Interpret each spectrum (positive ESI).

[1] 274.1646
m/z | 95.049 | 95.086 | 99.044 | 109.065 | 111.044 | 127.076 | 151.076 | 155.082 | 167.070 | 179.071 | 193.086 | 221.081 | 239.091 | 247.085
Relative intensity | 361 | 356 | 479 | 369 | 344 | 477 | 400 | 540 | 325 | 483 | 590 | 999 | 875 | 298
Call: Best ion formula, uncertain: C13H24NO5+. A better scan would help confirm this. (p = 0.73). It comes off at 76 s.
Peak assignments: 193.086 = C11H13O3+ loss of C2H11NO2; 179.071 = C10H11O3+ loss of C3H13NO2; 127.076 = C7H11O2+; 111.044 = C6H7O2+; 109.065 = C7H9O+; 99.044 = C5H7O2+; 95.086 = C7H11+; 95.049 = C6H7O+

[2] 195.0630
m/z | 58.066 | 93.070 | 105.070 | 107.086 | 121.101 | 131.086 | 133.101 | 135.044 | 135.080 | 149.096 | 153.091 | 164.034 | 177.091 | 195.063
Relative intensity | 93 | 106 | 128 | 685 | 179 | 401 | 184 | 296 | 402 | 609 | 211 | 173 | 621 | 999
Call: Best ion formula, uncertain: C8H12NaO4+. It comes off at 72 s.

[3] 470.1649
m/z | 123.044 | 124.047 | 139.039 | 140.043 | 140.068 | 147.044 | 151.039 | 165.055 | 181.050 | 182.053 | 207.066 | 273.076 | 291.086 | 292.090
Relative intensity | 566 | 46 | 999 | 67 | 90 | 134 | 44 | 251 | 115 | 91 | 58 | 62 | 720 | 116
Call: Tentatively Catechin 7-O-glucopyranoside, OCC1OC(Oc2cc(O)c3c(c2)OC(c2ccc(O)c(O)c2)C(O)C3)C(O)C(O)C1O or a related isomer (C21H24O11, [M+NH4]+). Likely class: Flavonoids. (p = 0.53). It comes off at 68 s.
Structure candidates for C21H24O11 [M+NH4]+, most likely first: Catechin 7-O-glucopyranoside, OCC1OC(Oc2cc(O)c3c(c2)OC(c2ccc(O)c(O)c2)C(O)C3)C(O)C(O)C1O 0.38; Catechin 3-O-glucose, OCC1OC(OC2Cc3c(O)cc(O)cc3OC2c2ccc(O)c(O)c2)C(O)C(O)C1O 0.11; Catechin-5-O-glucoside, OCC1OC(Oc2cc(O)cc3c2CC(O)C(c2ccc(O)c(O)c2)O3)C(O)C(O)C1O 0.10; Catechin 3'-glucoside, OCC1OC(Oc2cc(C3Oc4cc(O)cc(O)c4CC3O)ccc2O)C(O)C(O)C1O 0.04; Catechin 4'-O-glucopyranoside, OCC1OC(Oc2ccc(C3Oc4cc(O)cc(O)c4CC3O)cc2O)C(O)C(O)C1O 0.04; not listed 0.33
Peak assignments: 291.086 = C15H15O6+; 273.076 = C15H13O5+; 207.066 = C11H11O4+; 181.050 = C9H9O4+; 165.055 = C9H9O3+; 151.039 = C8H7O3+; 147.044 = C9H7O2+; 139.039 = C7H7O3+; 123.044 = C7H7O2+

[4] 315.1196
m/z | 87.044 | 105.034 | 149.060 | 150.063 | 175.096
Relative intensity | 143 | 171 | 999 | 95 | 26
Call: By mass alone: 87.044 C4H7O2+. Ranked ion formulas (unconfirmed): C13H19N2O7+ 0.28. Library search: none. It comes off at 77 s.

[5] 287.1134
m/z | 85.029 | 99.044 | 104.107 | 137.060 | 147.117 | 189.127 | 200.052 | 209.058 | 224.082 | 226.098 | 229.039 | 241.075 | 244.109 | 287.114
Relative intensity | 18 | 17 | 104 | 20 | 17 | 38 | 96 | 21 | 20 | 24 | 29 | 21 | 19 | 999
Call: Losses from the precursor: HNCO to 244.109. By mass alone: 104.107 C5H14NO+, 85.029 C4H5O2+. Often a marker: 104.107 (choline); isomers are possible. No confident formula. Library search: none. It comes off at 71 s.

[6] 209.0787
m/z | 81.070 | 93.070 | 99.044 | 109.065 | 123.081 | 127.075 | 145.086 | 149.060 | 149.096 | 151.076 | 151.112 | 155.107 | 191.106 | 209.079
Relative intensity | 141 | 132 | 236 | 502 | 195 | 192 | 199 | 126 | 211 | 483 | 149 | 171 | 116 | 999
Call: Best ion formula, uncertain: C9H14NaO4+. This ion alone may not settle the call. (p = 0.64). It comes off at 69 s.
Peak assignments: 209.079 = precursor; 151.076 = C9H11O2+ loss of H3NaO2; 149.060 = C9H9O2+ loss of H5NaO2; 145.086 = C7H13O3+ loss of C2HNaO; 127.075 = C7H11O2+ loss of C2H3NaO2; 109.065 = C7H9O+; 99.044 = C5H7O2+; 93.070 = C7H9+; 81.070 = C6H9+

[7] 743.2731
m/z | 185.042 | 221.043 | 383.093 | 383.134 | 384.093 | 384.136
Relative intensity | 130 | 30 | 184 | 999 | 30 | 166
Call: Ranked ion formulas (unconfirmed): C32H48NaO18+ 0.66. If right, neutral C32H48O18, [M+Na]+. If C32H48NaO18+: peaks explained: 383.134 C18H23O9+, 383.093 C24H15O5+, 185.042 C6H10NaO5+. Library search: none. It comes off at 72 s.

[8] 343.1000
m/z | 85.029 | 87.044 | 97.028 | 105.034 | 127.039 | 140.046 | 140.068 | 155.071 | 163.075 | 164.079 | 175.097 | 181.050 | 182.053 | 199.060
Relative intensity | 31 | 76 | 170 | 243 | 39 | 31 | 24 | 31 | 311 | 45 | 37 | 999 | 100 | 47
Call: Best ion formula, uncertain: C13H20NaO9+. This ion alone may not settle the call. (p = 0.67). It comes off at 69 s.
Peak assignments: 199.060 = C9H11O5+; 181.050 = C9H9O4+; 163.075 = C10H11O2+; 105.034 = C7H5O+; 97.028 = C5H5O2+; 87.044 = C4H7O2+

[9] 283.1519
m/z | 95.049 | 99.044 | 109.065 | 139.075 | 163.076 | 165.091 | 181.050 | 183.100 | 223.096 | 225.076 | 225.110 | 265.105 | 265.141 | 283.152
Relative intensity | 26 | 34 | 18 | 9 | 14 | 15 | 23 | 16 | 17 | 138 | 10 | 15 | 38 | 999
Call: Ion formula C13H24NaO5+; adduct and structure open. A better scan would help confirm this. It comes off at 71 s.

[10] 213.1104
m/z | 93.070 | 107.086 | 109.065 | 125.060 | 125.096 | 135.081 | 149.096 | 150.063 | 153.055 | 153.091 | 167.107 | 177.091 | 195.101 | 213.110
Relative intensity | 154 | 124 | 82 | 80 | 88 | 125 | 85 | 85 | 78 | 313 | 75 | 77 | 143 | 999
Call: Best ion formula, uncertain: C9H18NaO4+. The call may need more than this one scan. (p = 0.66). It comes off at 77 s.
Peak assignments: 213.110 = precursor; 153.091 = C9H13O2+ loss of H5NaO2; 135.081 = C9H11O+ loss of H7NaO3; 125.096 = C8H13O+ loss of CH5NaO3; 125.060 = C7H9O2+ loss of C2H9NaO2; 109.065 = C7H9O+; 107.086 = C8H11+; 93.070 = C7H9+

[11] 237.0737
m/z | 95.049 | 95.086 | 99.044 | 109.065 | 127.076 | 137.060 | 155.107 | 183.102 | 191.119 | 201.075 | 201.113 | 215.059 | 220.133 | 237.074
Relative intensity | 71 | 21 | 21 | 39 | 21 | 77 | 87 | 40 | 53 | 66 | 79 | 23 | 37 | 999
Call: Likely formula C10H14O5 ([M+Na]+, ion C10H14NaO5+). (p = 0.75). It comes off at 67 s.
Peak assignments: 237.074 = precursor; 201.075 = C9H13O5+ loss of CHNa; 137.060 = C8H9O2+; 127.076 = C7H11O2+; 109.065 = C7H9O+; 99.044 = C5H7O2+; 95.086 = C7H11+; 95.049 = C6H7O+

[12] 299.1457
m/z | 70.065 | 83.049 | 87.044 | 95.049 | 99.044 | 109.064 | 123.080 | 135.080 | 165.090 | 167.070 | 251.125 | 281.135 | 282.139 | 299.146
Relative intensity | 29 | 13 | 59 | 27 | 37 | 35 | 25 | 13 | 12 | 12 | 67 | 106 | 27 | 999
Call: Losses from the precursor: H2O to 281.135. By mass alone: 87.044 C4H7O2+, 70.065 C4H8N+. Often a marker: 70.065 (proline immonium); isomers are possible. Ranked ion formulas (unconfirmed): C10H23N2O8+ 0.14. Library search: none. It comes off at 78 s.

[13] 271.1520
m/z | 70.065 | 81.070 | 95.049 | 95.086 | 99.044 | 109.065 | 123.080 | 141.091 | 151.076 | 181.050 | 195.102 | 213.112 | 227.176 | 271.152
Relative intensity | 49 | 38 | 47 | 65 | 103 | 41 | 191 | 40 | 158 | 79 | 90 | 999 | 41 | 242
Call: By mass alone: 95.086 C7H11+. No confident formula. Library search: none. It comes off at 77 s.

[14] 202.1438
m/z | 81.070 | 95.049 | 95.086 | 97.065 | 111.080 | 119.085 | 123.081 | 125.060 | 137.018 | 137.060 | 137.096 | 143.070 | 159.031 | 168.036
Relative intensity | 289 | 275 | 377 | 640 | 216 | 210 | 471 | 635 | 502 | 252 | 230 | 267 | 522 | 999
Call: Likely formula C10H16O3 ([M+NH4]+, ion C10H20NO3+). (p = 0.80). It comes off at 69 s.
Peak assignments: 143.070 = C7H11O3+ loss of C3H9N; 137.096 = C9H13O+ loss of CH7NO2; 125.060 = C7H9O2+ loss of C3H11NO; 119.085 = C9H11+ loss of CH9NO3; 111.080 = C7H11O+ loss of C3H9NO2; 97.065 = C6H9O+; 95.086 = C7H11+; 95.049 = C6H7O+; 81.070 = C6H9+

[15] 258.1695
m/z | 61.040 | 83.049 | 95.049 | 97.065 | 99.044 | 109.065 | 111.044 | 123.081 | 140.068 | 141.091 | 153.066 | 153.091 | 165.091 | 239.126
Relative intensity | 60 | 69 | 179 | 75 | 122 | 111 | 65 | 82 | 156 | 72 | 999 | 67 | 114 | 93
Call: Best ion formula, uncertain: C13H24NO4+. A better scan would help confirm this. It comes off at 73 s.

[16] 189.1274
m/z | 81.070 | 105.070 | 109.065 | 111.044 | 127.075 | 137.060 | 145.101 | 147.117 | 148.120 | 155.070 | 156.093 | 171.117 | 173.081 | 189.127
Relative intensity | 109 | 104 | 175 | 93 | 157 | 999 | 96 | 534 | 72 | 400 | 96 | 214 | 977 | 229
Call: Best ion formula, uncertain: C13H17O+. Some main peaks are unassigned, so the spectrum may be mixed. It comes off at 69 s.

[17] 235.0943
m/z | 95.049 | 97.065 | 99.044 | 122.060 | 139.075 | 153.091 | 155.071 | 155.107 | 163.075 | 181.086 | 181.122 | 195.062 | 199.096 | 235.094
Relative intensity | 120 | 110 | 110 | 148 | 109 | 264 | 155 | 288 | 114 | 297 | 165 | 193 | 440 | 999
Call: By mass alone: 155.107 C9H15O2+, 155.071 C8H11O3+, 97.065 C6H9O+. No confident formula. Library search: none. It comes off at 72 s.

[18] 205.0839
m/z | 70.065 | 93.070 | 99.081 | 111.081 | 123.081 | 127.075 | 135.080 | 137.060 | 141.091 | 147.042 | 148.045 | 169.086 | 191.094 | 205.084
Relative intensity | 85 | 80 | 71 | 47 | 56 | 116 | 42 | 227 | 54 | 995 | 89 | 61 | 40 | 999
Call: Best ion formula, uncertain: C10H14NaO3+. (p = 0.65). It comes off at 74 s.
Structure candidates for C10H14O3 [M+Na]+, most likely first: 2,2,6-trimethyl-7,7a-dihydro-3aH-1,3-benzodioxol-4-one, CC1=CC(=O)C2OC(C)(C)OC2C1 0.05; 2,2-dimethyl-4,4a,8,8a-tetrahydro-1,3-benzodioxin-5-one, CC1(C)OCC2C(=O)C=CCC2O1 0.04; 2,2,3a-trimethyl-4,7a-dihydro-1,3-benzodioxol-5-one, CC1(C)OC2C=CC(=O)CC2(C)O1 0.03; not listed 0.88
Peak assignments: 205.084 = precursor; 169.086 = C9H13O3+ loss of CHNa; 147.042 = C7H8NaO2+ loss of C3H6O; 141.091 = C8H13O2+ loss of C2HNaO; 137.060 = C8H9O2+ loss of C2H5NaO; 135.080 = C9H11O+ loss of CH3NaO2; 127.075 = C7H11O2+ loss of C3H3NaO; 111.081 = C7H11O+ loss of C3H3NaO2; 99.081 = C6H11O+; 93.070 = C7H9+

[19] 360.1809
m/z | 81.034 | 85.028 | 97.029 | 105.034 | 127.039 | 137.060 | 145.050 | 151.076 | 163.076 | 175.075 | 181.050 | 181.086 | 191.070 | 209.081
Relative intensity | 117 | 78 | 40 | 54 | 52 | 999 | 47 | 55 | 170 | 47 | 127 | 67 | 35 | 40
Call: Likely formula C20H22O5 ([M+NH4]+, ion C20H26NO5+). (p = 0.88). It comes off at 69 s.
Peak assignments: 209.081 = C11H13O4+; 181.086 = C10H13O3+; 181.050 = C9H9O4+; 175.075 = C11H11O2+; 163.076 = C10H11O2+; 151.076 = C9H11O2+; 145.050 = C6H9O4+; 137.060 = C8H9O2+; 127.039 = C6H7O3+; 105.034 = C7H5O+; 97.029 = C5H5O2+; 85.028 = C4H5O2+; 81.034 = C5H5O+

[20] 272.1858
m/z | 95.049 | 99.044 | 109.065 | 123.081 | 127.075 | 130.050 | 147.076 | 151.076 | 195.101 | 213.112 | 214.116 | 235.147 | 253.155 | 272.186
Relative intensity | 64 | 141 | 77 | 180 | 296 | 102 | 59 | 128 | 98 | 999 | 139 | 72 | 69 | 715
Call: Likely formula C14H26NO4 ([M]+, ion C14H26NO4+). (p = 0.84). It comes off at 78 s.
Peak assignments: 272.186 = precursor; 213.112 = C11H17O4+ loss of C3H9N; 195.101 = C11H15O3+ loss of C3H11NO; 130.050 = C5H8NO3+; 127.075 = C7H11O2+; 109.065 = C7H9O+; 99.044 = C5H7O2+; 95.049 = C6H7O+

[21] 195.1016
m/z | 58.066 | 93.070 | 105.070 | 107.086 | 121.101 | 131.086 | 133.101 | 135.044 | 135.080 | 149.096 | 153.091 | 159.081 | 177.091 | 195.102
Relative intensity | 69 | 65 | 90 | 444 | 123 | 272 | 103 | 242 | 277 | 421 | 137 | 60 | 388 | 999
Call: Likely formula C11H14O3 ([M+H]+, ion C11H15O3+). (p = 0.83). It comes off at 74 s.
Peak assignments: 195.102 = precursor; 177.091 = C11H13O2+ loss of H2O; 159.081 = C11H11O+ loss of 2 H2O; 153.091 = C9H13O2+ loss of C2H2O; 149.096 = C10H13O+ loss of CH2O2; 135.080 = C9H11O+ loss of C2H4O2; 135.044 = C8H7O2+ loss of C3H8O; 133.101 = C10H13+ loss of CH2O3; 131.086 = C10H11+ loss of CH2O2 + H2O; 121.101 = C9H13+ loss of C2H2O3; 107.086 = C8H11+ loss of C3H4O3; 105.070 = C8H9+ loss of C3H6O3; 93.070 = C7H9+

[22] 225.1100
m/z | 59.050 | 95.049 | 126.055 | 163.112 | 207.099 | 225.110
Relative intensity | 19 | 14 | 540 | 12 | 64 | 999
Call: Ion formula C10H18NaO4+; adduct and structure open. A better scan would help confirm this. It comes off at 77 s.

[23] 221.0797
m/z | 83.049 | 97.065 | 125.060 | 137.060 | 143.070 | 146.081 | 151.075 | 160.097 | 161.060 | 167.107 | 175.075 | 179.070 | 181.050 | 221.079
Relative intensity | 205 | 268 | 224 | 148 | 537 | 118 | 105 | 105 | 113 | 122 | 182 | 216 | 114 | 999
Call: Best ion formula, uncertain: C10H14NaO4+. (p = 0.61). It comes off at 73 s.
Structure candidates for C10H14O4 [M+Na]+, most likely first: 3,4-diacetylhexane-2,5-dione, CC(=O)C(C(C)=O)C(C(C)=O)C(C)=O 0.10; not listed 0.90
Peak assignments: 221.079 = precursor; 179.070 = C10H11O3+ loss of H3NaO; 161.060 = C10H9O2+ loss of H5NaO2; 151.075 = C9H11O2+ loss of CH3NaO2; 143.070 = C7H11O3+ loss of C3H3NaO; 137.060 = C8H9O2+ loss of C2H5NaO2; 125.060 = C7H9O2+ loss of C3H5NaO2; 97.065 = C6H9O+; 83.049 = C5H7O+

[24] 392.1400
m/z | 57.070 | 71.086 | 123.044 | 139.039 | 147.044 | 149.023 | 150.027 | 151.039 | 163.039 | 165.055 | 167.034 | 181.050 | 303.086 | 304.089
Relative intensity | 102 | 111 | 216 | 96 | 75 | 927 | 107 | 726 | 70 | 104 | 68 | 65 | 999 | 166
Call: By mass alone: 139.039 C7H7O3+, 71.086 C5H11+, 57.070 C4H9+. No confident formula. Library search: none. It comes off at 75 s.

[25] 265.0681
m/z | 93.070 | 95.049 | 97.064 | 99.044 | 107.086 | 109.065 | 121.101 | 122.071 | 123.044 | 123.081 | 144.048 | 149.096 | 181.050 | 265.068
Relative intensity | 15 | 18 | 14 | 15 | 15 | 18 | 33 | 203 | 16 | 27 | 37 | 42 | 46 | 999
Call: Best ion formula, uncertain: C11H14NaO6+. A better scan would help confirm this. It comes off at 68 s.

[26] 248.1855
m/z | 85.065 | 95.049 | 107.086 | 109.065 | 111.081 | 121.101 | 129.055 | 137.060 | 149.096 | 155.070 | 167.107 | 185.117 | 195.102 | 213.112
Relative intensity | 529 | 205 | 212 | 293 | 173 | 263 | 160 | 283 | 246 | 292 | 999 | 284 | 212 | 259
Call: Likely formula C12H22O4 ([M+NH4]+, ion C12H26NO4+). (p = 0.81). It comes off at 68 s.
Peak assignments: 185.117 = C10H17O3+ loss of C2H9NO; 167.107 = C10H15O2+ loss of C2H11NO2; 149.096 = C10H13O+ loss of C2H13NO3; 129.055 = C6H9O3+; 121.101 = C9H13+; 111.081 = C7H11O+; 109.065 = C7H9O+; 107.086 = C8H11+; 95.049 = C6H7O+; 85.065 = C5H9O+

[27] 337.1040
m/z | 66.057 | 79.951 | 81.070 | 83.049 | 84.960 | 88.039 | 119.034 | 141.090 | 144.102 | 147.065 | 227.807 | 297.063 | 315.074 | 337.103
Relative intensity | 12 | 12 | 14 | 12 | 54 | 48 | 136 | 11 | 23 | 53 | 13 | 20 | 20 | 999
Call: Best ion formula, uncertain: C18H18NaO5+. A better scan would help confirm this. (p = 0.72). It comes off at 73 s.
Peak assignments: 337.103 = precursor; 147.065 = C6H11O4+; 119.034 = C4H7O4+; 83.049 = C5H7O+; 81.070 = C6H9+

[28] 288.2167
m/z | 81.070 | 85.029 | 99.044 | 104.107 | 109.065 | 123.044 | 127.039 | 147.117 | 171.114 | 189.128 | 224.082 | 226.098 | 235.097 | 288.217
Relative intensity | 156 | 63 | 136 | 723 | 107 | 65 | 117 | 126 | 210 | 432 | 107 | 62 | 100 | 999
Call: Best ion formula, uncertain: C15H30NO4+. A better scan would help confirm this. (p = 0.73). It comes off at 71 s.
Peak assignments: 288.217 = precursor; 189.128 = C13H17O+ loss of C2H13NO3; 147.117 = C11H15+; 127.039 = C6H7O3+; 123.044 = C7H7O2+; 109.065 = C7H9O+; 104.107 = C5H14NO+; 99.044 = C5H7O2+; 85.029 = C4H5O2+; 81.070 = C6H9+

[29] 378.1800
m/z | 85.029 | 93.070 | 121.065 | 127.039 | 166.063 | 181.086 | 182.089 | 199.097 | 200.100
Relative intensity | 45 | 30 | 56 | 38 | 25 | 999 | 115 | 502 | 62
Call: By mass alone: 121.065 C8H9O+. No confident formula. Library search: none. It comes off at 78 s.

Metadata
Organism or sample type: Homo sapiens
Mass spectrometer: Q Exactive
Study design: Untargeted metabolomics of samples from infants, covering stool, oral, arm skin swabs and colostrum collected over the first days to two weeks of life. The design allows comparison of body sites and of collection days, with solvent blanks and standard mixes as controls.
Run details: material: oral cavity swab; time: day 2; method: C18 reverse phase, positive ESI, Q Exactive; extract: ethanol-water (9:1)
